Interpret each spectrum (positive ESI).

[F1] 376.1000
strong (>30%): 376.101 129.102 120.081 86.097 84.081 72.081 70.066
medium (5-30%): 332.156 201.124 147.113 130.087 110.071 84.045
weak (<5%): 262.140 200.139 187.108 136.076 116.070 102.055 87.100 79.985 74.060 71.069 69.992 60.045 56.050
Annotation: Small ions: 147.113 C6H15N2O2+, 130.087 C6H12NO2+, 120.081 C8H10N+, 110.071 C5H8N3+, 102.055 C4H8NO2+, 86.097 C5H12N+, 84.081 C5H10N+, 84.045 C4H6NO+, 72.081 C4H10N+, 70.066 C4H8N+, 56.050 C3H6N+. Candidate ion formulas, none certain: C14H22N3O5S2+ 0.18; C13H18N3O10+ 0.08. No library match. It comes off at 1.9 min.

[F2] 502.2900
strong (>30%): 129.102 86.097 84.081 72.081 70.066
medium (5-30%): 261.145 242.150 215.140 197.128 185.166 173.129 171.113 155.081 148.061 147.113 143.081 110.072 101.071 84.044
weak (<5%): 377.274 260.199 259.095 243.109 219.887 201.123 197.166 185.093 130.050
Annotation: Tentative composition C22H40N5O8+. (p = 0.66). It comes off at 1.9 min.
Annotated peaks: m/z 261.145 C11H21N2O5+; m/z 242.150 C11H20N3O3+; m/z 215.140 C10H19N2O3+; m/z 197.128 C10H17N2O2+; m/z 185.166 C10H21N2O+; m/z 185.093 C8H13N2O3+; m/z 173.129 C8H17N2O2+; m/z 171.113 C8H15N2O2+; m/z 155.081 C7H11N2O2+; m/z 148.061 C5H10NO4+; m/z 147.113 C6H15N2O2+; m/z 143.081 C6H11N2O2+; m/z 130.050 C5H8NO3+; m/z 110.072 C5H8N3+; m/z 101.071 C4H9N2O+; m/z 86.097 C5H12N+; m/z 84.081 C5H10N+; m/z 84.044 C4H6NO+; m/z 72.081 C4H10N+; m/z 70.066 C4H8N+

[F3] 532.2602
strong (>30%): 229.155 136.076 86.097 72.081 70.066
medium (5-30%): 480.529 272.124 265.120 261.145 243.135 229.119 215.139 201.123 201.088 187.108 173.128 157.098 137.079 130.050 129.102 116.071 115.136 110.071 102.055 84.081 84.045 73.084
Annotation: Small ions: 136.076 C8H10NO+, 130.050 C5H8NO3+, 116.071 C5H10NO2+, 110.071 C5H8N3+, 102.055 C4H8NO2+, 86.097 C5H12N+, 84.081 C5H10N+, 84.045 C4H6NO+, 72.081 C4H10N+, 70.066 C4H8N+. No confident formula. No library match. It comes off at 1.9 min.

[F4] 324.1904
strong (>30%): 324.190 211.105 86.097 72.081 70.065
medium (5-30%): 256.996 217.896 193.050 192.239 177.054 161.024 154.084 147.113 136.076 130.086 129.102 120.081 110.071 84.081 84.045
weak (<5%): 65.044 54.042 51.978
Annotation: C14H27N3NaO4+; most likely C14H27N3O4 as [M+Na]+. No structure assigned. (p = 0.78). It comes off at 1.9 min.
Annotated peaks: m/z 324.190 precursor; m/z 211.105 C8H16N2NaO3+; m/z 177.054 C10H9O3+; m/z 161.024 C9H5O3+; m/z 154.084 C6H13NNaO2+; m/z 147.113 C6H15N2O2+; m/z 136.076 C8H10NO+; m/z 130.086 C6H12NO2+; m/z 120.081 C8H10N+; m/z 110.071 C5H8N3+; m/z 86.097 C5H12N+; m/z 84.081 C5H10N+; m/z 84.045 C4H6NO+; m/z 72.081 C4H10N+; m/z 70.065 C4H8N+

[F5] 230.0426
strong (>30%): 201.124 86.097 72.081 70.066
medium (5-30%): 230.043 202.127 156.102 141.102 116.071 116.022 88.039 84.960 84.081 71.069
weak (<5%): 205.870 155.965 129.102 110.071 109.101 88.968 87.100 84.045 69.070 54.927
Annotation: Reads as inorganic or metal-containing ion. A better scan would help confirm this. (p = 0.78). It comes off at 1.9 min.

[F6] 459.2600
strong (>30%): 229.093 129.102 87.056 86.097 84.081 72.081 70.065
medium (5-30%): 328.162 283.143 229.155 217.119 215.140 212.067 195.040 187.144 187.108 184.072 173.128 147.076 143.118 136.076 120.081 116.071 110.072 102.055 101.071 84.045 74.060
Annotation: Tentative composition C24H35N4O5+. This spectrum alone may not be enough to confirm it. (p = 0.61). It comes off at 1.9 min.
Structure candidates for C24H34N4O5 [M+H]+, most likely first: CC(C)C(N)C(=O)N1CCCC1C(=O)N1CCCC1C(=O)NC(Cc1ccccc1)C(=O)O (in silico): 12%; none of these: 88%
Annotated peaks: m/z 229.155 C11H21N2O3+; m/z 229.093 C8H13N4O4+; m/z 217.119 C9H17N2O4+; m/z 215.140 C10H19N2O3+; m/z 212.067 C8H10N3O4+; m/z 195.040 C8H7N2O4+; m/z 187.144 C9H19N2O2+; m/z 187.108 C8H15N2O3+; m/z 184.072 C7H10N3O3+; m/z 173.128 C8H17N2O2+; m/z 147.076 C5H11N2O3+; m/z 143.118 C7H15N2O+; m/z 136.076 C8H10NO+; m/z 120.081 C8H10N+; m/z 116.071 C5H10NO2+; m/z 110.072 C5H8N3+; m/z 102.055 C4H8NO2+; m/z 101.071 C4H9N2O+; m/z 87.056 C3H7N2O+; m/z 86.097 C5H12N+; m/z 84.081 C5H10N+; m/z 84.045 C4H6NO+; m/z 74.060 C3H8NO+; m/z 72.081 C4H10N+; m/z 70.065 C4H8N+

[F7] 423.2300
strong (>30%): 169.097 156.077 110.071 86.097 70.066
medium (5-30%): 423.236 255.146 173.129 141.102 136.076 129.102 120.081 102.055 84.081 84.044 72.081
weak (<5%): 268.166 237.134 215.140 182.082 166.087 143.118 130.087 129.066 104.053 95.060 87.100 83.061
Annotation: Small ions: 173.129 C8H17N2O2+, 169.097 C8H13N2O2+, 156.077 C6H10N3O2+, 141.102 C7H13N2O+, 136.076 C8H10NO+, 120.081 C8H10N+, 110.071 C5H8N3+, 102.055 C4H8NO2+, 86.097 C5H12N+, 84.081 C5H10N+, 84.044 C4H6NO+, 72.081 C4H10N+, 70.066 C4H8N+. No confident formula. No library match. It comes off at 1.9 min.

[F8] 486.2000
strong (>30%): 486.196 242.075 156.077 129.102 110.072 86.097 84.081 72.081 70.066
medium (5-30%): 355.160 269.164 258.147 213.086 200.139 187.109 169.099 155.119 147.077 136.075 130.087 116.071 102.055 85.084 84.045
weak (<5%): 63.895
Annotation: C18H33N5NaO7S+; most likely C18H33N5O7S as [M+Na]+. No structure assigned. Another ion of the same compound would help confirm this. (p = 0.75). It comes off at 2.0 min.
Annotated peaks: m/z 486.196 precursor; m/z 355.160 C13H24N4NaO6+; m/z 258.147 C14H21NNaO2+; m/z 213.086 C9H13N2O4+; m/z 200.139 C9H18N3O2+; m/z 156.077 C6H10N3O2+; m/z 155.119 C8H15N2O+; m/z 147.077 C5H11N2O3+; m/z 136.075 C8H10NO+; m/z 130.087 C6H12NO2+; m/z 116.071 C5H10NO2+; m/z 110.072 C5H8N3+; m/z 102.055 C4H8NO2+; m/z 86.097 C5H12N+; m/z 84.081 C5H10N+; m/z 84.045 C4H6NO+; m/z 72.081 C4H10N+; m/z 70.066 C4H8N+

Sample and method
Species: Mus musculus
Mass spectrometer: Q Exactive
Preparation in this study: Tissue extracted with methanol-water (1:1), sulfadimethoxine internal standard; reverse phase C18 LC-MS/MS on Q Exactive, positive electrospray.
Extract: methanol-water (1:1)
Material: ileum
Method: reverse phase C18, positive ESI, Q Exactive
Study: ABX 3D Mouse Plates 1-16
Accession: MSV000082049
